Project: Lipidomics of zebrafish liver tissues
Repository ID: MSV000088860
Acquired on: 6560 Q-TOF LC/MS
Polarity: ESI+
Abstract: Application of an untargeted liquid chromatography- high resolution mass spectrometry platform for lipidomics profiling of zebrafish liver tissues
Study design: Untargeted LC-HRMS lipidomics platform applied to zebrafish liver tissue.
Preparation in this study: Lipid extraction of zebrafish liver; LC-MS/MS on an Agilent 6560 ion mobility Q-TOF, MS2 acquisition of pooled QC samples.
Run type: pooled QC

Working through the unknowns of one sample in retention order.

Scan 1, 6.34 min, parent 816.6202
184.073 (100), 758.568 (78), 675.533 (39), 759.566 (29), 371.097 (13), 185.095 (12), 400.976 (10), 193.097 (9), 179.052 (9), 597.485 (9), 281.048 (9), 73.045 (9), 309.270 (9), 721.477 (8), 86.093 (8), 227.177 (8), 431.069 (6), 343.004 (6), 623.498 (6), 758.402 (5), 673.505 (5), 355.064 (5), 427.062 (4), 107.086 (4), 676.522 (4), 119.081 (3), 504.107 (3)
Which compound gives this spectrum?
Fragments: 758.568 C42H81NO8P+, 675.533 C38H76O7P+, 597.485 C32H70O7P+, 193.097 C8H18O3P+, 185.095 C13H13O+, 184.073 C5H15NO4P+. A weak lead: PS 39:0, C45H88NO10P, [M+H-H2O]+.

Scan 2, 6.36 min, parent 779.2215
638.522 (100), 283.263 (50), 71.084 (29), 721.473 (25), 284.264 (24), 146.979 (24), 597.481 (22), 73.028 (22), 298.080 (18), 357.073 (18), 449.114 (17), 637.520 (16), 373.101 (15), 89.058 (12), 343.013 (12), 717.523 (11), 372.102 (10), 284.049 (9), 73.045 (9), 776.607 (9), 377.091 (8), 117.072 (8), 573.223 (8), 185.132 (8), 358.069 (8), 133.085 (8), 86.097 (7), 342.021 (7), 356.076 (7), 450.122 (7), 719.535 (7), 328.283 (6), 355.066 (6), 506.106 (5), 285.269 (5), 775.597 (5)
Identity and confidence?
By mass alone: 86.097 C5H12N+, 73.028 C3H5O2+, 71.084 C5H11+.

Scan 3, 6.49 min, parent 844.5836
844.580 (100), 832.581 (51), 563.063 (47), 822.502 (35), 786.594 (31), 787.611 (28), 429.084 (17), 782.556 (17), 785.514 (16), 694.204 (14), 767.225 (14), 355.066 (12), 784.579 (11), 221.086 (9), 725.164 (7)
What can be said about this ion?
Ion formula probably C47H84NNaO8P+. Another ion of the same compound would help confirm this.

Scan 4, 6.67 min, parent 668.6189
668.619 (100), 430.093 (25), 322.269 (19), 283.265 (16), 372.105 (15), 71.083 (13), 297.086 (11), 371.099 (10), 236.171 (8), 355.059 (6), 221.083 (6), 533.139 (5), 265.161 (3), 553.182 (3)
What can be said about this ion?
Ion formula probably C41H82NO5+. A better scan would help confirm this.

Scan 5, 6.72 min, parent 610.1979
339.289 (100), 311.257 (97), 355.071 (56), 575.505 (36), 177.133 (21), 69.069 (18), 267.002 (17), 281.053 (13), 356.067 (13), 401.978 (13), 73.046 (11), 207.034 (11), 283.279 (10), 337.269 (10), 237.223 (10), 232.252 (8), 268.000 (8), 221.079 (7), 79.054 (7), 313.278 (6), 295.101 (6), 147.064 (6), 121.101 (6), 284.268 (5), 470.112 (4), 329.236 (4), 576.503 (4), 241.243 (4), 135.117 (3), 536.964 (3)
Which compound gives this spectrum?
By mass alone: 121.101 C9H13+, 79.054 C6H7+, 69.069 C5H9+.

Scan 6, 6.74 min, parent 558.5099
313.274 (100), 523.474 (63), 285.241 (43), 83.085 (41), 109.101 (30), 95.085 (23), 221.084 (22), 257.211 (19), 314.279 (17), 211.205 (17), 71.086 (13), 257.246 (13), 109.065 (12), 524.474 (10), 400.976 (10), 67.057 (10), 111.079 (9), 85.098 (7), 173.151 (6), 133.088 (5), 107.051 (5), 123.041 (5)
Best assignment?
Peaks explained: 523.474 C33H63O4+, 313.274 C19H37O3+, 285.241 C17H33O3+. Ion formula probably C33H68NO5+.

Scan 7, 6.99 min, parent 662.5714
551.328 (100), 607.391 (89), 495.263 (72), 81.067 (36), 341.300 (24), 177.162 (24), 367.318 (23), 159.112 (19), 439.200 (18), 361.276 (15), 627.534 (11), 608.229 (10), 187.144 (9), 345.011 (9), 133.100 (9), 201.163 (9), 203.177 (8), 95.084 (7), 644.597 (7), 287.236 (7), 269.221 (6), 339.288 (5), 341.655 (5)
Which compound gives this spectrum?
Composition C41H76NO5+; not identified further. Much of the strong signal is not assigned to this ion.

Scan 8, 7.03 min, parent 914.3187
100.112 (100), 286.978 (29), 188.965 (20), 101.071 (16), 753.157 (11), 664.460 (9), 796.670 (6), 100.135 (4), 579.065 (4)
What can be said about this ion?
By mass alone: 101.071 C4H9N2O+, 100.112 C6H14N+.

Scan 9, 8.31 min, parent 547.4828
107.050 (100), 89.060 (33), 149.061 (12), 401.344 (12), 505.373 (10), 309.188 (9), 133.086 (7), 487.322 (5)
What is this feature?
By mass alone: 107.050 C7H7O+, 89.060 C4H9O2+.

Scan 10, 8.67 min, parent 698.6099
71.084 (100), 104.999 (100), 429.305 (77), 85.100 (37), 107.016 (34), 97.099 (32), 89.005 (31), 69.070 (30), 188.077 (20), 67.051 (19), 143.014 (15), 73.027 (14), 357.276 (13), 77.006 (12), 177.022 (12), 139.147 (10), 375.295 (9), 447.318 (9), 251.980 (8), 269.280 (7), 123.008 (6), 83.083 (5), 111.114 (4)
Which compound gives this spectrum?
By mass alone: 139.147 C10H19+, 69.070 C5H9+.

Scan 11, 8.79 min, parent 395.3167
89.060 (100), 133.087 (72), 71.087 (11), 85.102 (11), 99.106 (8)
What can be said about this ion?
By mass alone: 89.060 C4H9O2+, 85.102 C6H13+.

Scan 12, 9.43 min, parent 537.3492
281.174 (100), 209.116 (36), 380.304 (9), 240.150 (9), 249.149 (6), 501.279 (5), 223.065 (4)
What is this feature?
Tentative formulas, best first: C27H55O6P2+, score 0.10.

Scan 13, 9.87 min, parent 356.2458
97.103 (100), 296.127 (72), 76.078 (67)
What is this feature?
Ion formula probably C19H34NO5+. Much of the strong signal is not assigned to this ion.

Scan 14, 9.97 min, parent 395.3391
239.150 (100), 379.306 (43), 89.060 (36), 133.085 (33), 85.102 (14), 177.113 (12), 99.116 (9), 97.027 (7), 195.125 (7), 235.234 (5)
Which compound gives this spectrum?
By mass alone: 89.060 C4H9O2+, 85.102 C6H13+.

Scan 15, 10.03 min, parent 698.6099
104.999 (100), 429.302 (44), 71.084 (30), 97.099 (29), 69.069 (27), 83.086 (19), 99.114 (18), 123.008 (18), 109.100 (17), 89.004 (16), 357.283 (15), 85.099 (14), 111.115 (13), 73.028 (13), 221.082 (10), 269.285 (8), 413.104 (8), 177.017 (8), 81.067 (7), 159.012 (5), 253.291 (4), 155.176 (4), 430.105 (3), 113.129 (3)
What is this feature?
By mass alone: 83.086 C6H11+, 73.028 C3H5O2+.

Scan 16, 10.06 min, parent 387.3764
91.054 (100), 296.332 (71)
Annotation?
Composition C26H47N2+; not identified further.
